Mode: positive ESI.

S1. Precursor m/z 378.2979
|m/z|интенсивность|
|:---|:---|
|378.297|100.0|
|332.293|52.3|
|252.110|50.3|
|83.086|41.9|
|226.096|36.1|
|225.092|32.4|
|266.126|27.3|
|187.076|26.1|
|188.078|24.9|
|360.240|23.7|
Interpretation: Neutral losses: CH2O2 to 332.293. Low-mass fragments fit 83.086 C6H11+. Elutes at 615 s.

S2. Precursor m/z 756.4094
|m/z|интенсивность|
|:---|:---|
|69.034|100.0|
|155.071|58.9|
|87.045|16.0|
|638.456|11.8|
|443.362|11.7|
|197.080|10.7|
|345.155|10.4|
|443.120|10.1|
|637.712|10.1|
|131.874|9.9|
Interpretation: Low-mass fragments fit 155.071 C8H11O3+, 87.045 C4H7O2+. Elutes at 616 s.

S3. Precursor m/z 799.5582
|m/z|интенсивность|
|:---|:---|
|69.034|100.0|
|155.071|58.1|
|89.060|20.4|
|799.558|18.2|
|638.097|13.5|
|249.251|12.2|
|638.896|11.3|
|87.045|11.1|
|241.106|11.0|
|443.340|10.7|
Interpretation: Low-mass fragments fit 155.071 C8H11O3+, 89.060 C4H9O2+, 87.045 C4H7O2+. Often a marker: 89.060 (polyethylene glycol unit); isomers are possible. Elutes at 620 s.

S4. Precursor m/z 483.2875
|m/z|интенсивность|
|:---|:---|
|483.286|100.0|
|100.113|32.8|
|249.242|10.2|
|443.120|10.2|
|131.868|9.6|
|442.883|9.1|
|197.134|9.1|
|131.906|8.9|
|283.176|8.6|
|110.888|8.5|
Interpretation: Low-mass fragments fit 100.113 C6H14N+. Elutes at 624 s.

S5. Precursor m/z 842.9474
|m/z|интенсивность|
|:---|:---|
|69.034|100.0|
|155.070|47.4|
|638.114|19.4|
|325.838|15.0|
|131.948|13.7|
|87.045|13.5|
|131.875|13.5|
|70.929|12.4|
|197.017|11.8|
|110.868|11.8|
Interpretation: Low-mass fragments fit 87.045 C4H7O2+, 69.034 C4H5O+. Elutes at 626 s.

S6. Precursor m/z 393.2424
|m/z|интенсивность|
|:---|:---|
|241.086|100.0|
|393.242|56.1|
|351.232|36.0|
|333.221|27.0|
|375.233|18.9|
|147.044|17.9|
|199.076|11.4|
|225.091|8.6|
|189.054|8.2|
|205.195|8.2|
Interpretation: Ranked ion formulas (unconfirmed): C18H37N2O5S+ (score 0.16, explains 53%). Neutral losses: H2O to 375.233, C2H2O to 351.232. Elutes at 644 s.

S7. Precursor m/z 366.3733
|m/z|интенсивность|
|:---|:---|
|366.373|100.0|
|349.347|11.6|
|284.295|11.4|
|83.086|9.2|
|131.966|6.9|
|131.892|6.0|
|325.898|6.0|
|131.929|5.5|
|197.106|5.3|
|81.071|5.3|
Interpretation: Ion formula C24H48NO+; adduct and structure open. Elutes at 649 s.

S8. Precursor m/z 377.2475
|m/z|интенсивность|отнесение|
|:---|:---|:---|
|377.248|100.0|C26H33O2+ precursor|
|225.091|55.8|C15H13O2+|
|187.075|37.0|C12H11O2+|
|83.086|36.4|C6H11+|
|251.107|32.7||
|239.107|21.9|C16H15O2+|
|227.107|20.4|C15H15O2+|
|81.071|18.0|C6H9+|
|95.086|17.3|C7H11+|
|265.123|15.0||
Interpretation: Tentative composition C26H33O2+. Estimated probability 0.52. Elutes at 651 s.
Ranked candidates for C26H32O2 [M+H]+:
CC(C)=CCCC(C)=CCCC(C)=CCC1=C(C)C(=O)c2ccccc2C1=O, p=38%
CC(C)=CCCC(C)=CCCC1(C)C=Cc2c(C)c(O)c3ccccc3c2O1, p=8%
not listed, p=54%

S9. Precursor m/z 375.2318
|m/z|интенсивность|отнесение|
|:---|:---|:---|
|81.071|100.0|C6H9+|
|225.091|78.4||
|375.232|67.2|C26H31O2+ precursor|
|69.071|47.9|C5H9+|
|187.076|47.2|C12H11O2+|
|251.107|33.1|C17H15O2+|
|95.086|25.0|C7H11+|
|239.107|24.9|C16H15O2+|
|135.117|22.4|C10H15+|
|189.164|21.9|C14H21+|
Interpretation: Tentative composition C26H31O2+. Estimated probability 0.78. Elutes at 651 s.

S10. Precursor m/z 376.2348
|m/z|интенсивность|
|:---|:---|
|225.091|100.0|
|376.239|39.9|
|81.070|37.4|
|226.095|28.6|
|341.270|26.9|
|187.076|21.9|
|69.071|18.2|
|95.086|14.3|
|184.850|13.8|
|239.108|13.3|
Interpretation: Tentative composition C26H31O2+. The selected precursor is its M+1 isotope peak. Estimated probability 0.72. Elutes at 651 s.

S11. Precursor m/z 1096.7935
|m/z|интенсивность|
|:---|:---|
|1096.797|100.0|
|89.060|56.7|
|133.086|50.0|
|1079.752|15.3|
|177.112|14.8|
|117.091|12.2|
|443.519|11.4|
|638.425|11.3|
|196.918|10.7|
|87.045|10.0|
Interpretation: Low-mass fragments fit 133.086 C6H13O3+, 117.091 C6H13O2+, 89.060 C4H9O2+, 87.045 C4H7O2+. Often a marker: 133.086 (polyethylene glycol unit), 89.060 (polyethylene glycol unit); isomers are possible. Elutes at 658 s.

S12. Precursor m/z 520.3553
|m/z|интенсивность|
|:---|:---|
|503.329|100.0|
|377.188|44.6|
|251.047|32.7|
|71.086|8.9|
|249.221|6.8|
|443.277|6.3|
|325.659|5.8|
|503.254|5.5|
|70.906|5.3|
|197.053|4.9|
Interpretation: Ion C30H51NO4P+, likely [M+NH4]+ of C30H47O4P; structure open. Elutes at 661 s.

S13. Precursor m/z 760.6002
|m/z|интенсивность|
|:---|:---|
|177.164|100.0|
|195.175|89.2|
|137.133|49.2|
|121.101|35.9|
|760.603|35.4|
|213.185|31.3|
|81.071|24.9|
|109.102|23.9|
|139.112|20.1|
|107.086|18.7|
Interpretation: Low-mass fragments fit 137.133 C10H17+, 121.101 C9H13+, 109.102 C8H13+, 107.086 C8H11+, 81.071 C6H9+. Elutes at 662 s.

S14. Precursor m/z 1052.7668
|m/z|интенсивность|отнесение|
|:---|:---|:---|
|1052.765|100.0|C52H110NO19+ precursor|
|89.060|73.8|C4H9O2+|
|133.086|43.4|C6H13O3+|
|177.112|17.4|C8H17O4+|
|87.045|13.0|C4H7O2+|
|85.102|10.5|C6H13+|
|638.396|9.5||
|1035.728|8.8||
|443.286|8.3|C20H43O10+|
|313.309|6.8||
Interpretation: [M+NH4]+ of C52H106O19; a weak lead is CCCCCCCCCCCCCCCCOCCOCCOCCOCCOCCOCCOCCOCCOCCOCCOCCOCCOCCOCCOCCOCCOCCOCCO or something close to it. Likely class: Organooxygen compounds. Estimated probability 0.61. Elutes at 662 s.
Ranked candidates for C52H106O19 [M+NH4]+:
CCCCCCCCCCCCCCCCOCCOCCOCCOCCOCCOCCOCCOCCOCCOCCOCCOCCOCCOCCOCCOCCOCCOCCO, p=61%
not listed, p=39%

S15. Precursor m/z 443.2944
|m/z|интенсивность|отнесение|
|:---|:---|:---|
|443.294|100.0|C31H39O2+ precursor|
|187.076|55.3|C12H11O2+|
|60.082|32.7||
|109.102|31.2|C8H13+|
|81.071|27.6|C6H9+|
|121.102|21.1|C9H13+|
|338.340|20.4||
|293.154|19.1|C20H21O2+|
|95.086|17.6|C7H11+|
|93.070|17.1|C7H9+|
Interpretation: Tentative composition C31H39O2+. Estimated probability 0.87. Elutes at 664 s.
Ranked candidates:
CC(=CCCC(C)=CCC1=C(C)C(=O)c2ccccc2C1=O)CCC=C(C)CCC1OC1(C)C as [M+H-H2O]+, p=8%
omega-hydroxymenaquinone-4, CC(=CCCC(C)=CCCC(C)=CCCC(C)=CCC1=C(C)C(=O)c2ccccc2C1=O)CO as [M+H-H2O]+, p=8%
CC(C)=CCCC(C)=CCCC(C)=CC=CC(C)=CCC1=C(C)C(=O)c2ccccc2C1=O as [M+H]+ (in silico), p=6%
not listed, p=78%

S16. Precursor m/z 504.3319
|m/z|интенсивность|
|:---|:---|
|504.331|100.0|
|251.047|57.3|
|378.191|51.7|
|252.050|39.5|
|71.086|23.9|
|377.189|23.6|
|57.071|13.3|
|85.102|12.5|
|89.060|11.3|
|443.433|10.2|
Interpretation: Tentative composition C30H48O4P+. The selected precursor is its M+1 isotope peak. Elutes at 669 s.

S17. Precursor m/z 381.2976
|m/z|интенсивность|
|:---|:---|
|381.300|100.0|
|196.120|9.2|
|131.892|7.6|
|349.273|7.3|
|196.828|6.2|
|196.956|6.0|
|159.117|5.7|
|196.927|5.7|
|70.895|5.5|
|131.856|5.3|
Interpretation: Ion formula C21H42NaO4+; adduct and structure open. This ion alone may not settle the call. Elutes at 670 s.

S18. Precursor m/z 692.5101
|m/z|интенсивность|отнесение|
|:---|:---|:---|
|59.050|100.0|C3H7O+|
|81.071|13.7|C6H9+|
|95.086|10.2|C7H11+|
|121.101|8.8|C9H13+|
|109.102|5.8|C8H13+|
|107.086|5.5|C8H11+|
|143.107|5.3|C8H15O2+|
|93.071|5.1|C7H9+|
|69.071|5.1|C5H9+|
|83.050|4.8|C5H7O+|
Interpretation: Tentative composition C40H70NO8+. Estimated probability 0.52. Elutes at 671 s.

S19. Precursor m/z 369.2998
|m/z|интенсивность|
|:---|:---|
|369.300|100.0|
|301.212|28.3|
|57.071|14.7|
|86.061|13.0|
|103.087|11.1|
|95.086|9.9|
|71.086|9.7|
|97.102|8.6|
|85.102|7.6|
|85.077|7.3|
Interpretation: Ion formula C22H41O4+; adduct and structure open. This scan alone may not settle the call. Elutes at 672 s.

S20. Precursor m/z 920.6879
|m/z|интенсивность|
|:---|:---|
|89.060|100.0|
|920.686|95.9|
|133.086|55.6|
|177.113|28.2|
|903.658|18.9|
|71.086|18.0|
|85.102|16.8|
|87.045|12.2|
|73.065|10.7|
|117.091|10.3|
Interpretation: Low-mass fragments fit 133.086 C6H13O3+, 117.091 C6H13O2+, 89.060 C4H9O2+, 87.045 C4H7O2+, 85.102 C6H13+, 73.065 C4H9O+. Often a marker: 133.086 (polyethylene glycol unit), 89.060 (polyethylene glycol unit); isomers are possible. Elutes at 672 s.

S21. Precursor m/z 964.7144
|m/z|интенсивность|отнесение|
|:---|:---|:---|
|964.714|100.0|C48H102NO17+ precursor|
|89.060|86.5|C4H9O2+|
|133.086|56.5|C6H13O3+|
|177.113|21.7|C8H17O4+|
|947.677|19.1||
|71.086|16.5|C5H11+|
|73.066|13.0|C4H9O+|
|87.045|12.6|C4H7O2+|
|85.102|12.0|C6H13+|
|117.091|9.0|C6H13O2+|
Interpretation: [M+NH4]+ of C48H98O17; a weak lead is CCCCCCCCCCCCCCCCOCCOCCOCCOCCOCCOCCOCCOCCOCCOCCOCCOCCOCCOCCOCCOCCO or something close to it. Likely class: Organooxygen compounds. This scan alone may not settle the call. Estimated probability 0.56. Elutes at 673 s.
Ranked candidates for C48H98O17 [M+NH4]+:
CCCCCCCCCCCCCCCCOCCOCCOCCOCCOCCOCCOCCOCCOCCOCCOCCOCCOCCOCCOCCOCCO, p=56%
not listed, p=44%

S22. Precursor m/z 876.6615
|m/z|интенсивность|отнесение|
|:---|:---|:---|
|89.060|100.0|C4H9O2+|
|133.086|71.1|C6H13O3+|
|876.663|60.7|C44H94NO15+ precursor|
|177.112|21.3|C8H17O4+|
|85.102|20.2|C6H13+|
|71.086|17.1|C5H11+|
|73.066|16.3|C4H9O+|
|87.045|12.3|C4H7O2+|
|117.092|12.3|C6H13O2+|
|638.729|10.7||
Interpretation: [M+NH4]+ of C44H90O15; a weak lead is CCCCCCCCCCCCCCCCOCCOCCOCCOCCOCCOCCOCCOCCOCCOCCOCCOCCOCCOCCO or something close to it. Likely class: Organooxygen compounds. This scan alone may not settle the call. Estimated probability 0.51. Elutes at 682 s.
Ranked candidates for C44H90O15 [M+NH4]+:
CCCCCCCCCCCCCCCCOCCOCCOCCOCCOCCOCCOCCOCCOCCOCCOCCOCCOCCOCCO, p=34%
not listed, p=66%

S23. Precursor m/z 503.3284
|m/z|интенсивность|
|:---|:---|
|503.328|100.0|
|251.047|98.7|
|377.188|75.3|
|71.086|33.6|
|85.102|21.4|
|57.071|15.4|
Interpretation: Ion C30H48O4P+, likely [M+H]+ of C30H47O4P; structure open. Elutes at 684 s.

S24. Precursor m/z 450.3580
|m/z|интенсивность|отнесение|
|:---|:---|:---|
|60.082|100.0|C3H10N+|
|443.197|9.4||
|149.023|8.4|C8H5O3+|
|131.875|8.1||
|197.035|7.8||
|442.983|7.2||
|70.939|7.2||
|70.881|7.1||
|325.768|6.2||
|196.955|6.1||
Interpretation: Tentative composition C27H48NO4+. Estimated probability 0.73. Elutes at 684 s.

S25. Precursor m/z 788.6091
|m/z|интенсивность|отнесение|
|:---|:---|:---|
|89.060|100.0|C4H9O2+|
|133.086|58.2|C6H13O3+|
|788.610|50.1|C40H86NO13+ precursor|
|177.112|22.0|C8H17O4+|
|57.071|20.2|C4H9+|
|71.086|19.1|C5H11+|
|771.581|18.7||
|85.102|15.6|C6H13+|
|73.066|9.2|C4H9O+|
|87.045|7.8|C4H7O2+|
Interpretation: [M+NH4]+ of C40H82O13; a weak lead is CCCCCCCCCCCCCCCCOCCOCCOCCOCCOCCOCCOCCOCCOCCOCCOCCOCCO or something close to it. Likely class: Organooxygen compounds. Estimated probability 0.51. Elutes at 685 s.
Ranked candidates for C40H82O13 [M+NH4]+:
CCCCCCCCCCCCCCCCOCCOCCOCCOCCOCCOCCOCCOCCOCCOCCOCCOCCO, p=38%
CCCCCCCCC(CCCCCC)COCCOCCOCCOCCOCCOCCOCCOCCOCCOCCOCCOCCO, p=5%
CCCCCCCCCCCCC(CC)COCCOCCOCCOCCOCCOCCOCCOCCOCCOCCOCCOCCO, p=4%
not listed, p=53%

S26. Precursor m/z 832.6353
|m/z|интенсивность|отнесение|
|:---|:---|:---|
|89.060|100.0|C4H9O2+|
|832.637|66.7|C42H90NO14+ precursor|
|133.086|61.9|C6H13O3+|
|71.086|22.0|C5H11+|
|177.112|19.2|C8H17O4+|
|815.604|16.1||
|87.045|13.3|C4H7O2+|
|73.066|12.7|C4H9O+|
|85.102|11.8|C6H13+|
|637.699|10.8||
Interpretation: Ion C42H90NO14+, likely [M+NH4]+ of C42H86O14; structure open. Likely class: Organooxygen compounds. This scan alone may not settle the call. Estimated probability 0.87. Elutes at 686 s.
Ranked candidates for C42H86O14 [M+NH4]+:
CCCCCCCCCCCCCCCCOCCOCCOCCOCCOCCOCCOCCOCCOCCOCCOCCOCCOCCO, p=40%
not listed, p=60%

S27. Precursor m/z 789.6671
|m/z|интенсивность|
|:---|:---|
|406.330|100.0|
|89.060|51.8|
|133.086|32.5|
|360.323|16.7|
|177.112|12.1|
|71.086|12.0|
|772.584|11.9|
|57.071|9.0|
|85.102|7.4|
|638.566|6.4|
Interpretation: Low-mass fragments fit 89.060 C4H9O2+, 85.102 C6H13+, 71.086 C5H11+. Often a marker: 89.060 (polyethylene glycol unit); isomers are possible. Elutes at 687 s.

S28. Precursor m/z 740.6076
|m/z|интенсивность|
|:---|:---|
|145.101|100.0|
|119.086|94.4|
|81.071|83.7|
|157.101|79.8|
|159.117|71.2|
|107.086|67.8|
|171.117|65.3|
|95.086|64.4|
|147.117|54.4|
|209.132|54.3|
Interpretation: Low-mass fragments fit 147.117 C11H15+, 145.101 C11H13+, 119.086 C9H11+, 107.086 C8H11+, 95.086 C7H11+, 81.071 C6H9+. Elutes at 691 s.

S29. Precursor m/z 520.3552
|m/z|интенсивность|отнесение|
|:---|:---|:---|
|503.329|100.0|C30H48O4P+ (NH3 lost)|
|377.188|39.5||
|251.047|34.8|C12H12O4P+|
|71.086|7.6|C5H11+|
|443.227|6.7||
|85.102|6.3|C6H13+|
|197.099|5.7||
|443.286|5.5||
|131.845|5.4||
|110.846|5.3||
Interpretation: Ion C30H51NO4P+, likely [M+NH4]+ of C30H47O4P; structure open. Likely class: Organic phosphoric acids and derivatives. Estimated probability 0.71. Elutes at 692 s.
Ranked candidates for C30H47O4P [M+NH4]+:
bis(4-nonylphenyl) hydrogen phosphate, CCCCCCCCCc1ccc(OP(=O)(O)Oc2ccc(CCCCCCCCC)cc2)cc1, p=24%
bis(2-nonylphenyl) hydrogen phosphate, CCCCCCCCCc1ccccc1OP(=O)(O)Oc1ccccc1CCCCCCCCC, p=11%
CC(C)CCCCCCc1ccc(OP(=O)(O)Oc2ccc(CCCCCCC(C)C)cc2)cc1 (in silico), p=4%
CCCCCCCCCc1cccc(OP(=O)(O)Oc2cccc(CCCCCCCCC)c2)c1 (in silico), p=3%
not listed, p=58%

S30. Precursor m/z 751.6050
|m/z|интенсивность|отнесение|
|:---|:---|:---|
|393.298|100.0|C19H41N2O6+|
|368.352|29.1||
|638.402|7.6||
|443.068|7.0||
|638.784|6.3||
|711.865|5.8||
|196.914|5.3||
|443.285|5.3||
|249.312|5.2||
|325.380|5.2||
Interpretation: Tentative composition C40H83N2O10+. Estimated probability 0.57. Elutes at 692 s.

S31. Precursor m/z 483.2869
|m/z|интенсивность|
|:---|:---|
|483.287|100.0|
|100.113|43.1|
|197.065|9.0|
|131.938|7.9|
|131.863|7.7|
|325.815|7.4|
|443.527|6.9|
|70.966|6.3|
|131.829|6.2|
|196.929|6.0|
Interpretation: Low-mass fragments fit 100.113 C6H14N+. Elutes at 693 s.

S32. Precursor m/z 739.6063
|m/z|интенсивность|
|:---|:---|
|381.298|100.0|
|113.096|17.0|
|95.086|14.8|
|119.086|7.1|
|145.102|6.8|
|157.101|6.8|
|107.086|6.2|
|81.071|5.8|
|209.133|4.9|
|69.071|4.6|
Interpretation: Ion formula C42H84NaO8+; adduct and structure open. This ion alone may not settle the call. Elutes at 696 s.

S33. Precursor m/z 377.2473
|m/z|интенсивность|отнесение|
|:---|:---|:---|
|377.248|100.0|C26H33O2+ precursor|
|225.091|60.1|C15H13O2+|
|187.076|45.7|C12H11O2+|
|83.086|38.5|C6H11+|
|251.107|36.4||
|81.071|25.5|C6H9+|
|239.107|23.1||
|95.086|17.9|C7H11+|
|265.122|16.6||
|191.179|15.6|C14H23+|
Interpretation: Tentative composition C26H33O2+. Estimated probability 0.52. Elutes at 697 s.
Ranked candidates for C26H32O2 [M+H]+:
CC(C)=CCCC(C)=CCCC(C)=CCC1=C(C)C(=O)c2ccccc2C1=O, p=38%
CC(C)=CCCC(C)=CCCC1(C)C=Cc2c(C)c(O)c3ccccc3c2O1, p=8%
not listed, p=54%

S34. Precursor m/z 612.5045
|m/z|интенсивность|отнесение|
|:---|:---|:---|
|89.060|100.0||
|133.086|59.9||
|612.505|42.1|C32H70NO9+ precursor|
|595.477|40.5||
|177.112|29.6||
|71.086|24.5|C5H11+|
|85.102|22.7|C6H13+|
|57.071|17.2|C4H9+|
|443.267|10.7||
|70.903|9.5||
Interpretation: [M+NH4]+ of C32H66O9; a weak lead is CCCCCCCCCCCCCCCCOCCOCCOCCOCCOCCOCCOCCOCCO or something close to it. Likely class: Organooxygen compounds. Estimated probability 0.65. Elutes at 698 s.
Ranked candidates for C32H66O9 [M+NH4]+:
CCCCCCCCCCCCCCCCOCCOCCOCCOCCOCCOCCOCCOCCO, p=65%
not listed, p=35%

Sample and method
Sample origin: Halapricum desulfurican
Mass spectrometer: Q Exactive
Material: archaeal cells, intact polar lipids
Strain: HSR12-1
Data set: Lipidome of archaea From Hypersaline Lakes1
